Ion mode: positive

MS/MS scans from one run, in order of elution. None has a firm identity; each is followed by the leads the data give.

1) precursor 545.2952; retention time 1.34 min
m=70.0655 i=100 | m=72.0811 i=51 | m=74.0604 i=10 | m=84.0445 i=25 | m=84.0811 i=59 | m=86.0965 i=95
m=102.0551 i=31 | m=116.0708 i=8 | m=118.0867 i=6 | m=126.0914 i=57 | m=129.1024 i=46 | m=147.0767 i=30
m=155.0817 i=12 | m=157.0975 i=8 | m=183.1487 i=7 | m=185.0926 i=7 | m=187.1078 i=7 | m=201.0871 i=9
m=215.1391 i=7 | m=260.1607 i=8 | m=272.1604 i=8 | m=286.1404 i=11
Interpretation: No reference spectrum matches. No formula scored well. Fragments with one fitting formula: 157.0975 C7H13N2O2+, 155.0817 C7H11N2O2+, 147.0767 C5H11N2O3+, 129.1024 C6H13N2O+, 126.0914 C7H12NO+, 118.0867 C5H12NO2+, 116.0708 C5H10NO2+, 102.0551 C4H8NO2+, 86.0965 C5H12N+, 84.0811 C5H10N+, 84.0445 C4H6NO+, 74.0604 C3H8NO+, 72.0811 C4H10N+, 70.0655 C4H8N+.

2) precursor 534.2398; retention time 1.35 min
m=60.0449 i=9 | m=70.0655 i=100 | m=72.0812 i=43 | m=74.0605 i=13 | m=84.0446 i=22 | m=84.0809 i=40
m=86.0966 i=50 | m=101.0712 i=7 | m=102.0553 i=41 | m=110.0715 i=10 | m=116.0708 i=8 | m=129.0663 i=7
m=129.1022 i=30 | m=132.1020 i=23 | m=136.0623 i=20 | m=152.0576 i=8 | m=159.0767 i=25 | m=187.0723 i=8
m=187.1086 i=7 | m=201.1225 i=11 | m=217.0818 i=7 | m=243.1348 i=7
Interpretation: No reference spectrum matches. No formula scored well. Fragments with one fitting formula: 159.0767 C6H11N2O3+, 132.1020 C6H14NO2+, 129.1022 C6H13N2O+, 129.0663 C5H9N2O2+, 116.0708 C5H10NO2+, 110.0715 C5H8N3+, 102.0553 C4H8NO2+, 101.0712 C4H9N2O+, 86.0966 C5H12N+, 84.0809 C5H10N+, 84.0446 C4H6NO+, 74.0605 C3H8NO+, 72.0812 C4H10N+, 70.0655 C4H8N+, 60.0449 C2H6NO+.

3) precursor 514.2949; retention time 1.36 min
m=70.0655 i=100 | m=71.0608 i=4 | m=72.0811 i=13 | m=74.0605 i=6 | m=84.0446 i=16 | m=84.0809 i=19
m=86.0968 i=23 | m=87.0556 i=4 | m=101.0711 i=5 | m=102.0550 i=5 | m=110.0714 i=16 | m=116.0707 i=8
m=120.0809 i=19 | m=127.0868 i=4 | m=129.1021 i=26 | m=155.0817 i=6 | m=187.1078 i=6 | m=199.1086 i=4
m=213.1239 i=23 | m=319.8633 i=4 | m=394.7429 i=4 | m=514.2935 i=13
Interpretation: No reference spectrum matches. Tentative formulas, best first: C25H44N3O6S+, score 0.37. Fragments with one fitting formula: 155.0817 C7H11N2O2+, 120.0809 C8H10N+, 116.0707 C5H10NO2+, 110.0714 C5H8N3+, 102.0550 C4H8NO2+, 86.0968 C5H12N+, 84.0809 C5H10N+, 84.0446 C4H6NO+, 74.0605 C3H8NO+, 72.0811 C4H10N+, 70.0655 C4H8N+.

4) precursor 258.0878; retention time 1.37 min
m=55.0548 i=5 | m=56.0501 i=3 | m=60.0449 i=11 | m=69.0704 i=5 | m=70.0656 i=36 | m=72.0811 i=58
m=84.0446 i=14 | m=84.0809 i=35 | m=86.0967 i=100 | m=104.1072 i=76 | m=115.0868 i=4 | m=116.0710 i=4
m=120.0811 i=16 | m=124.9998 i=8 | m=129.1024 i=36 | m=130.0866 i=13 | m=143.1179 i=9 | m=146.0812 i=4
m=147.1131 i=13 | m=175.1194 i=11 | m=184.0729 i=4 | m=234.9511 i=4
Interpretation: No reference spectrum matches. No formula scored well. Fragments with one fitting formula: 130.0866 C6H12NO2+, 120.0811 C8H10N+, 104.1072 C5H14NO+, 86.0967 C5H12N+, 84.0809 C5H10N+, 84.0446 C4H6NO+, 72.0811 C4H10N+, 70.0656 C4H8N+, 60.0449 C2H6NO+.

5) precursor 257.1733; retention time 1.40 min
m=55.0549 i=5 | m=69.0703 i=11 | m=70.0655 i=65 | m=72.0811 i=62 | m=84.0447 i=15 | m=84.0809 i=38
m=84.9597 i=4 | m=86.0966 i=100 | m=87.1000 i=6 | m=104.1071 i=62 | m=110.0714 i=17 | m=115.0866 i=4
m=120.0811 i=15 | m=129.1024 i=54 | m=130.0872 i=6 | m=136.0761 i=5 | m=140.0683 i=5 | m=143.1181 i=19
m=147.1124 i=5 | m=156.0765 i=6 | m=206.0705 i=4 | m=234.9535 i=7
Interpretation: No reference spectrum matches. No formula scored well. Fragments with one fitting formula: 156.0765 C6H10N3O2+, 120.0811 C8H10N+, 110.0714 C5H8N3+, 104.1071 C5H14NO+, 86.0966 C5H12N+, 84.0809 C5H10N+, 72.0811 C4H10N+, 70.0655 C4H8N+, 69.0703 C5H9+, 55.0549 C4H7+.

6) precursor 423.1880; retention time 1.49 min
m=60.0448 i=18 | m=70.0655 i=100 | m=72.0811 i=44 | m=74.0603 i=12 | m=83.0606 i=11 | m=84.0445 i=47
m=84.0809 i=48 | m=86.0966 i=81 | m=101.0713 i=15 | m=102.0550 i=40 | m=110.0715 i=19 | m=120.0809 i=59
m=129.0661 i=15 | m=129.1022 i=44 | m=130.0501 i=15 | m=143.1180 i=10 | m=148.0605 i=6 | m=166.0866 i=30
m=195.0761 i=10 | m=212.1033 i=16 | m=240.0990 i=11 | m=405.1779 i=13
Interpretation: Likely formula C19H26N4O7 ([M+H]+, ion C19H27N4O7+).
Annotated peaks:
- 60.0448 C2H6NO+
- 70.0655 C4H8N+
- 72.0811 C4H10N+
- 74.0603 C3H8NO+
- 83.0606 C4H7N2+
- 84.0445 C4H6NO+
- 84.0809 C5H10N+
- 86.0966 C5H12N+
- 101.0713 C4H9N2O+
- 102.0550 C4H8NO2+
- 110.0715 C5H8N3+
- 120.0809 C8H10N+
- 129.0661 C5H9N2O2+
- 129.1022 C6H13N2O+
- 130.0501 C5H8NO3+
- 143.1180 C7H15N2O+
- 148.0605 C5H10NO4+
- 166.0866 C9H12NO2+
- 195.0761 C9H11N2O3+
- 212.1033 C9H14N3O3+
- 240.0990 C10H14N3O4+
- 405.1779 C19H25N4O6+
Candidates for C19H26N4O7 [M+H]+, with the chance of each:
- Glu-Phe-Gln, NC(=O)CCC(NC(=O)C(Cc1ccccc1)NC(=O)C(N)CCC(=O)O)C(=O)O, p=0.07
- Phe-Glu-Gln, NC(=O)CCC(NC(=O)C(CCC(=O)O)NC(=O)C(N)Cc1ccccc1)C(=O)O, p=0.06
- other, p=0.87

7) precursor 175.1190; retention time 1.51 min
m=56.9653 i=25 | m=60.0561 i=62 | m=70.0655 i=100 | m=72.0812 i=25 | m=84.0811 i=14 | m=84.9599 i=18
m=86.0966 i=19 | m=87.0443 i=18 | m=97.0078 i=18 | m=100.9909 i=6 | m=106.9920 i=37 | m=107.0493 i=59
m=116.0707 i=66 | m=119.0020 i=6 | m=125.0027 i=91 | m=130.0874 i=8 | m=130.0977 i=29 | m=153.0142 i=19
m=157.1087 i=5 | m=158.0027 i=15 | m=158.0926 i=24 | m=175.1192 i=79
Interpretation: [M+H]+ of C6H14N4O2; a weak lead is Arginine, NC(N)=NCCCC(N)C(=O)O or something close to it.
Annotated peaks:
- 70.0655 C4H8N+
- 72.0812 C4H10N+
- 84.0811 C5H10N+
- 86.0966 C5H12N+
- 87.0443 C4H7O2+
- 116.0707 C5H10NO2+
- 130.0977 C5H12N3O+
- 157.1087 C6H13N4O+
- 158.0926 C6H12N3O2+
- 175.1192 C6H15N4O2+ precursor
Candidates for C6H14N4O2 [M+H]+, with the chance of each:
- Arginine, NC(N)=NCCCC(N)C(=O)O, p=0.45
- other, p=0.55

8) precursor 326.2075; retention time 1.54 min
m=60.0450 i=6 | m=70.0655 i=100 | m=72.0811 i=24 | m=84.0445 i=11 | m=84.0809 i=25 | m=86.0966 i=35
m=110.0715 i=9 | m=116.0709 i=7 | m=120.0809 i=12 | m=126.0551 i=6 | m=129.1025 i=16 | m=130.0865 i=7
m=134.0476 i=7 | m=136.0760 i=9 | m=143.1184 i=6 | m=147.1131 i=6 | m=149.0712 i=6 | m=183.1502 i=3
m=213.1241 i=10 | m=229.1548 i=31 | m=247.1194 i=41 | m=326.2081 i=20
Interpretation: Likely formula C16H27N3O4 ([M+H]+, ion C16H28N3O4+).
Annotated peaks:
- 60.0450 C2H6NO+
- 70.0655 C4H8N+
- 72.0811 C4H10N+
- 84.0445 C4H6NO+
- 84.0809 C5H10N+
- 86.0966 C5H12N+
- 110.0715 C5H8N3+
- 116.0709 C5H10NO2+
- 120.0809 C8H10N+
- 126.0551 C6H8NO2+
- 129.1025 C6H13N2O+
- 130.0865 C6H12NO2+
- 136.0760 C8H10NO+
- 143.1184 C7H15N2O+
- 147.1131 C6H15N2O2+
- 149.0712 C8H9N2O+
- 213.1241 C10H17N2O3+
- 229.1548 C11H21N2O3+
- 247.1194 C14H17NO3+•
- 326.2081 C16H28N3O4+ precursor
Candidates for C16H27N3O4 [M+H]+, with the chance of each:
- Pro-Ile-Pro, CCC(C)C(NC(=O)C1CCCN1)C(=O)N1CCCC1C(=O)O, p=0.39
- Pro-Leu-Pro, CC(C)CC(NC(=O)C1CCCN1)C(=O)N1CCCC1C(=O)O, p=0.07
- Ile-Pro-Pro, CCC(C)C(N)C(=O)N1CCCC1C(=O)N1CCCC1C(=O)O, p=0.04
- other, p=0.50
